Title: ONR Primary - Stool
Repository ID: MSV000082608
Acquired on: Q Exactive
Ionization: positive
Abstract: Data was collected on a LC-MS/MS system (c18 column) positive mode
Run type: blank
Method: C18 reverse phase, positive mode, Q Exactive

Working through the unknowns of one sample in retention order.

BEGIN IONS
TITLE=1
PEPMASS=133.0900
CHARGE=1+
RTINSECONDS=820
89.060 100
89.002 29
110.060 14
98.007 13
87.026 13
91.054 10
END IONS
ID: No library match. No formula scored well. Low-mass fragments fit 91.054 C7H7+.

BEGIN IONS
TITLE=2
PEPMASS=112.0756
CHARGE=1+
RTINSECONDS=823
112.076 100 C6H10NO+ (precursor)
70.065 35 C4H8N+ loss of C2H2O
83.060 12
70.029 9 C3H4NO+ loss of C3H6
69.045 9
59.061 8
70.040 4
95.060 3
71.049 3 C4H7O+ loss of C2H3N
84.045 3 C4H6NO+ loss of C2H4
94.065 2 C6H8N+ loss of H2O
END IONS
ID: C6H10NO+; most likely C6H9NO as [M+H]+. No structure assigned.

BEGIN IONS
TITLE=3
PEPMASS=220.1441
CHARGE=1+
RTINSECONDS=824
220.143 100 C12H18N3O+ (precursor)
156.970 54
178.134 50 C10H16N3+ loss of C2H2O
178.097 48 C9H12N3O+ loss of C3H6
138.959 43
177.114 25
179.093 22
160.087 18 C9H10N3+ loss of C3H8O
161.108 18 C10H13N2+ loss of C2H5NO
161.082 14
124.087 14 C6H10N3+ loss of C6H8O
137.107 14 C8H13N2+ loss of C4H5NO
151.098 12
119.904 12
109.076 12 C6H9N2+ loss of C6H9NO
175.123 11 C11H15N2+ loss of CH3NO
END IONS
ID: Ion formula probably C12H18N3O+. This ion alone may not settle the call.

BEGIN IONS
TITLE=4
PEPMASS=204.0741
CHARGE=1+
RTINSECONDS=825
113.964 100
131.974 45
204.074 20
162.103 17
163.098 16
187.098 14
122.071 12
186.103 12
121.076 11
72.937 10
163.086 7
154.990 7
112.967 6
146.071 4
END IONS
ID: Ion formula probably C8H11N3NaO2+. This ion alone may not settle the call. Some main peaks are unassigned, so the spectrum may be mixed.

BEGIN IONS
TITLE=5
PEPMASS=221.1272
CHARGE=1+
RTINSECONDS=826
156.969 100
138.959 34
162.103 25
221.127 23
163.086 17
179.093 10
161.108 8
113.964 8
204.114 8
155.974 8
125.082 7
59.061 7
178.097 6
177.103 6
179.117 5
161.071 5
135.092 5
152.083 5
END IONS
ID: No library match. No formula scored well. Low-mass fragments fit 161.108 C10H13N2+, 135.092 C8H11N2+, 59.061 C2H7N2+.

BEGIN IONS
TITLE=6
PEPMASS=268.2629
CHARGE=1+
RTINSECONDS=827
268.263 100 C17H34NO+ (precursor)
226.253 56 C15H32N+ loss of C2H2O
69.070 40 C5H9+ loss of C12H25NO
83.086 39 C6H11+ loss of C11H23NO
90.977 38
60.045 26 C2H6NO+
57.070 18 C4H9+
97.101 17 C7H13+ loss of C10H21NO
71.086 16 C5H11+ loss of C12H23NO
111.117 15 C8H15+ loss of C9H19NO
158.964 11
55.055 7 C4H7+
85.101 6 C6H13+ loss of C11H21NO
136.062 5
132.998 5
125.132 4 C9H17+ loss of C8H17NO
139.148 4 C10H19+ loss of C7H15NO
246.063 3
END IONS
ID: Ion formula probably C17H34NO+.

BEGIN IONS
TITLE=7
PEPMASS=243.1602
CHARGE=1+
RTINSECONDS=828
243.160 100 C14H19N4+ (precursor)
71.086 30 C5H11+ loss of C9H8N4
57.070 24 C4H9+ loss of C10H10N4
106.950 22
107.967 22
201.113 9 C11H13N4+ loss of C3H6
226.134 7 C14H16N3+ loss of NH3
160.087 6 C9H10N3+ loss of C5H9N
184.086 6 C11H10N3+ loss of C3H9N
184.890 5
90.977 5
185.107 5 C12H13N2+ loss of C2H6N2
200.118 5 C12H14N3+ loss of C2H5N
215.130 5 C12H15N4+ loss of C2H4
185.081 5 C10H9N4+ loss of C4H10
161.107 4 C10H13N2+ loss of C4H6N2
147.092 4 C9H11N2+ loss of C5H8N2
66.005 4
END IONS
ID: Ion formula probably C14H19N4+.

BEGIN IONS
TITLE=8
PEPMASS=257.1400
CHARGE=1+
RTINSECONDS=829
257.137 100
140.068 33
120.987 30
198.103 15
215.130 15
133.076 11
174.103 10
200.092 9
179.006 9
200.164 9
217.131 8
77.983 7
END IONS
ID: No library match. No formula scored well. Neutral losses: C2H2O to 215.130. Low-mass fragments fit 133.076 C8H9N2+.
